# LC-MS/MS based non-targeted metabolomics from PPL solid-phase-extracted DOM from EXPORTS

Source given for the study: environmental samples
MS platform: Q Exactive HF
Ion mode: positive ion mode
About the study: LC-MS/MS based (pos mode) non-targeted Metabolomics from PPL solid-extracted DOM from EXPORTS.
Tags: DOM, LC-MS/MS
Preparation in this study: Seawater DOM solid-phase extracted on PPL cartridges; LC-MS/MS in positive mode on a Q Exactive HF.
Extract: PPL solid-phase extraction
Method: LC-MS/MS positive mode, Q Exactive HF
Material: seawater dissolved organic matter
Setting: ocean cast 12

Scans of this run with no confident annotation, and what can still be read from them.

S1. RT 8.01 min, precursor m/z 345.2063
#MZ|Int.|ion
84.045|7|
105.070|8|C8H9+
107.086|11|C8H11+
133.065|22|C9H9O+
143.085|12|C11H11+
145.065|27|C10H9O+
145.101|8|C11H13+
157.101|7|C12H13+
159.081|41|C11H11O+
159.117|9|C12H15+
173.097|10|C12H13O+
185.132|15|C14H17+
196.133|23|
199.112|41|C14H15O+
211.113|8|C15H15O+
211.148|8|
217.121|17|
225.127|10|
239.143|32|
253.158|7|
267.138|9|C18H19O2+ (C3H10O2 lost)
273.149|12|C17H21O3+ (C4H8O lost)
281.155|7|C19H21O2+ (C2H8O2 lost)
281.190|7|
285.148|41|
299.165|11|C19H23O3+ (C2H6O lost)
327.196|100|C21H27O3+ (H2O lost)
345.209|31|C21H29O4+ precursor
-> Ion C21H29O4+, likely [M+H]+ of C21H28O4; structure open.
Ranked candidates for C21H28O4 [M+H]+: Methyl 15-hydroxy-7-oxodehydroabietate, COC(=O)C1(C)CCCC2(C)c3ccc(C(C)(C)O)cc3C(=O)CC12, p=0.08; CC(C)c1cc2c(cc1C(=O)O)C1(C)CCCC(C)(C(=O)O)C1CC2, p=0.07; CC12CCC3c4ccc(O)cc4CCC3C1C(CCC(=O)O)CC2O, p=0.04; CCC(C)(O)c1ccc2c(c1)C(=O)CC1C(C)(C(=O)O)CCCC21C (in silico), p=0.03; other, p=0.78

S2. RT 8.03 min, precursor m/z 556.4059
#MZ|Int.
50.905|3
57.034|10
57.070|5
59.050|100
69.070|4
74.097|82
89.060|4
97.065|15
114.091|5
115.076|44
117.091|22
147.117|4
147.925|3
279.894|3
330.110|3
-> Low-mass fragments fit 117.091 C6H13O2+, 115.076 C6H11O2+, 97.065 C6H9O+, 74.097 C4H12N+, 57.070 C4H9+, 57.034 C3H5O+.

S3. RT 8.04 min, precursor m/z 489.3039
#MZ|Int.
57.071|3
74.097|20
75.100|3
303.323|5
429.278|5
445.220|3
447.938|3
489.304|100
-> The ion is C23H46NaO9+. Another ion of the same compound would help confirm this.

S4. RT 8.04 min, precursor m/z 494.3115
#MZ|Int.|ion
57.071|10|C4H9+
74.097|100|C4H12N+
78.943|2|
91.993|3|
303.340|4|
388.787|3|
-> Ion formula probably C27H44NO7+. Another ion of the same compound would help confirm this.

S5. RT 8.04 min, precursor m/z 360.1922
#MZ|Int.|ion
58.066|14|C3H8N+
69.034|11|C4H5O+
74.097|28|C4H12N+
105.034|100|C7H5O+
126.092|38|C7H12NO+
154.086|12|C8H12NO2+
157.074|2|
191.070|45|C11H11O3+
210.160|4|
238.155|6|
-> Ion formula probably C19H26N3O4+.

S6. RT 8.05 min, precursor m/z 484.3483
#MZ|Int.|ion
57.071|8|C4H9+
59.050|13|C3H7O+
74.097|100|
82.056|3|
86.045|3|
101.060|57|C5H9O2+
114.091|5|
117.092|4|C6H13O2+
140.039|3|
219.824|7|
219.848|7|
221.152|3|
-> The ion is C23H50NO9+. A better scan would help confirm this.

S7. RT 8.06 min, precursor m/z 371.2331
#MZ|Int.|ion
57.071|8|C4H9+
74.097|87|C4H12N+
181.065|100|C13H9O+
238.123|2|
298.142|4|
311.167|2|
325.179|2|
-> Ion formula probably C22H31N2O3+.

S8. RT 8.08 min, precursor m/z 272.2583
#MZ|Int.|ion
57.071|13|C4H9+
58.066|29|C3H8N+
68.062|1|
71.086|8|C5H11+
85.102|3|C6H13+
102.055|1|
104.071|38|C4H10NO2+
272.258|100|C16H34NO2+ precursor
-> [M+H]+ of C16H33NO2; probably 2-(Dodecyldimethylammonio)acetate, CCCCCCCCCCCC[N+](C)(C)CC(=O)[O-] or a near isomer. Likely class: Carboxylic acids and derivatives.
Ranked candidates for C16H33NO2 [M+H]+: 2-(Dodecyldimethylammonio)acetate, CCCCCCCCCCCC[N+](C)(C)CC(=O)[O-], p=0.82; other, p=0.18

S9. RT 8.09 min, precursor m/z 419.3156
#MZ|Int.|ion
57.071|48|C4H9+
63.923|6|
71.086|100|C5H11+
74.097|46|
85.102|61|C6H13+
107.086|8|C8H11+
114.090|6|
133.102|7|C10H13+
149.023|87|C8H5O3+
157.101|7|C12H13+
160.973|6|
322.039|6|
-> Ion C26H43O4+, likely [M+H]+ of C26H42O4; structure open. Likely class: Benzene and substituted derivatives.
Ranked candidates for C26H42O4 [M+H]+: Diisononyl phthalate, CC(C)CCCCCCOC(=O)c1ccccc1C(=O)OCCCCCCC(C)C, p=0.30; Bis(3,5,5-trimethylhexyl) phthalate, CC(CCOC(=O)c1ccccc1C(=O)OCCC(C)CC(C)(C)C)CC(C)(C)C, p=0.05; bis(2,4-dimethylheptyl) benzene-1,2-dicarboxylate, CCCC(C)CC(C)COC(=O)c1ccccc1C(=O)OCC(C)CC(C)CCC, p=0.03; other, p=0.62

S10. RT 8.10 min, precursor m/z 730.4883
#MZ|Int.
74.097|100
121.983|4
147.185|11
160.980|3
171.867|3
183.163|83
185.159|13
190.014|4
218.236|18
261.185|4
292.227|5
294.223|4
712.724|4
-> Ranked ion formulas (unconfirmed): C42H68NO9+ (score 0.36, explains 59%). Low-mass fragments fit 74.097 C4H12N+.

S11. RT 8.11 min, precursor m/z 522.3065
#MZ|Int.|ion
57.071|10|C4H9+
74.097|100|C4H12N+
135.118|3|
147.117|4|
148.833|4|
218.946|14|
-> Ion formula probably C28H44NO8+.
Ranked candidates for C28H43NO8 [M+H]+: CCC(C)NC(Cc1ccc(OC(=O)C(C)(C)C)c(OC(=O)C(C)(C)C)c1)(OC(=O)C(C)(C)C)C(=O)O, p=0.10; CCC(C)NC(Cc1ccc(OC(=O)C(C)(C)C)c(OC(=O)C(C)(C)C)c1)(OC(=O)C(C)CC)C(=O)O, p=0.03; other, p=0.87

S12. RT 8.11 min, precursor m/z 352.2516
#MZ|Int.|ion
57.071|6|C4H9+
58.066|1|C3H8N+
71.086|3|C5H11+
84.081|12|C5H10N+
85.102|1|C6H13+
86.097|2|C5H12N+
88.060|1|
88.076|1|
139.006|1|
166.053|8|C5H12NO3S+
182.048|1|
184.064|27|C5H14NO4S+
214.253|2|C14H32N+
352.251|100|C17H38NO4S+ precursor
-> The ion is C17H38NO4S+.
Ranked candidates for C17H37NO4S [M+H]+: dodecyl-(2-hydroxy-3-sulfopropyl)-dimethylazanium, CCCCCCCCCCCC[N+](C)(C)CC(O)CS(=O)(=O)[O-], p=0.30; other, p=0.70

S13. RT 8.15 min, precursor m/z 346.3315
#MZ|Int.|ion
57.071|5|C4H9+
58.066|2|
70.066|8|C4H8N+
71.086|3|C5H11+
74.097|7|C4H12N+
81.071|2|
88.076|19|C4H10NO+
102.092|13|C5H12NO+
146.118|2|
150.113|2|
240.269|2|
284.295|65|C18H38NO+ (C2H6O2 lost)
284.332|2|
328.320|5|
346.332|100|C20H44NO3+ precursor
-> Tentatively 2-[2-(2-hydroxyethoxy)ethyl-tetradecylamino]ethanol, CCCCCCCCCCCCCCN(CCO)CCOCCO or a related isomer (C20H43NO3, [M+H]+).
Ranked candidates for C20H43NO3 [M+H]+: 2-[2-(2-hydroxyethoxy)ethyl-tetradecylamino]ethanol, CCCCCCCCCCCCCCN(CCO)CCOCCO, p=0.53; other, p=0.47

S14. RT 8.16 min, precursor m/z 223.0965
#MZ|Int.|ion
55.018|8|C3H3O+
57.070|5|C4H9+
93.070|3|C7H9+
95.086|2|C7H11+
101.024|2|C4H5O3+
107.086|5|C8H11+
111.044|2|C6H7O2+
119.085|3|C9H11+
121.065|2|C8H9O+
121.101|4|C9H13+
123.080|5|C8H11O+
131.085|3|C10H11+ (C2H4O4 lost)
135.080|4|C9H11O+ (C3H4O3 lost)
149.023|47|C8H5O3+ (C4H10O lost)
149.096|9|C10H13O+ (C2H2O3 lost)
151.076|2|C9H11O2+ (C3H4O2 lost)
152.083|2|
153.091|3|C9H13O2+ (C3H2O2 lost)
163.076|2|C10H11O2+ (C2H4O2 lost)
167.070|21|C9H11O3+ (C3H4O lost)
177.054|6|C10H9O3+ (C2H6O lost)
177.091|6|C11H13O2+ (CH2O2 lost)
195.099|8|
195.117|4|
208.073|6|
208.124|2|
217.759|7|
223.096|100|C12H15O4+ precursor
-> Ion C12H15O4+, likely [M+H]+ of C12H14O4; structure open.

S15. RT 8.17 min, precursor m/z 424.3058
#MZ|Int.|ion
57.071|8|C4H9+
59.050|4|C3H7O+
74.097|100|C4H12N+
114.092|10|C6H12NO+
217.859|11|
303.334|3|
-> Ion formula probably C24H42NO5+.

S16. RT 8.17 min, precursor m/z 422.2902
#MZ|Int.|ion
57.070|11|C4H9+
74.097|100|C4H12N+
83.033|4|
114.092|15|C6H12NO+
126.983|3|
201.865|3|
411.829|4|
-> Ion formula probably C24H40NO5+. A better scan would help confirm this.

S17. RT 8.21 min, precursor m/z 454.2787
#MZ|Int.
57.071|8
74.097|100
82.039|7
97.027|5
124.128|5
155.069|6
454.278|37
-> Low-mass fragments fit 74.097 C4H12N+, 57.071 C4H9+.

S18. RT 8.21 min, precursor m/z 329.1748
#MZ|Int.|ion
81.070|32|C6H9+
114.092|27|
133.101|30|C10H13+
145.102|24|C11H13+
150.858|20|
159.116|25|
169.103|24|C13H13+
181.065|38|C13H9O+
181.101|24|C14H13+
185.095|25|
199.112|41|C14H15O+
209.133|37|C16H17+
211.111|36|
213.128|26|C15H17O+
223.113|22|C16H15O+
223.149|30|C17H19+
225.129|26|C16H17O+
237.165|27|C18H21+ (C2H4O4 lost)
251.143|29|C18H19O+ (C2H6O3 lost)
255.178|32|
269.155|38|C18H21O2+ (C2H4O2 lost)
275.964|30|
283.168|67|
311.164|35|
329.176|100|C20H25O4+ precursor
-> The ion is C20H25O4+.
Ranked candidates for C20H24O4 [M+H]+: Bharangin, CC(C)C1=CC2=CC=C3C(C)(C)CC(=O)OC3(C)CC2=C(O)C1=O, p=0.17; CC(C)C1=CC2=CC=C3C(C)(CC(=O)OC3(C)C)CC2=C(O)C1=O, p=0.04; other, p=0.79

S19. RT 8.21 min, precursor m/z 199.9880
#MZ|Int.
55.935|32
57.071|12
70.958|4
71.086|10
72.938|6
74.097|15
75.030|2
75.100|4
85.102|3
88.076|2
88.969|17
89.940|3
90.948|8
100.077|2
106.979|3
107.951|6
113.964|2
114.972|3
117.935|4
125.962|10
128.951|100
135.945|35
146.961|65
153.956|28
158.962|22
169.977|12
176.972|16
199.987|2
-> Reads as inorganic or metal-containing ion.
